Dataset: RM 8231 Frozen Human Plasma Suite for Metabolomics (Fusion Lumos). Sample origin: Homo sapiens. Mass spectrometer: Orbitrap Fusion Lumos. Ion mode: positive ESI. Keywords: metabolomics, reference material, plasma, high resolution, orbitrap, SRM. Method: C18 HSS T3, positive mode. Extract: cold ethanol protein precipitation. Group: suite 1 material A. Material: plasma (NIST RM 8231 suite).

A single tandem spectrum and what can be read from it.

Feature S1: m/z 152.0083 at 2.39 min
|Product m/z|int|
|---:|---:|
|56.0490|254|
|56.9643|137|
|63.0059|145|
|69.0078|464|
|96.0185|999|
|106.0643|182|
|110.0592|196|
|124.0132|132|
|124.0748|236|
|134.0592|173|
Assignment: C5H2N3O3+; most likely C5HN3O3 as [M+H]+. No structure assigned. This scan alone may not settle the call.
Fragment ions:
124.0132 C4H2N3O2+
96.0185 C3H2N3O+
69.0078 C2HN2O+
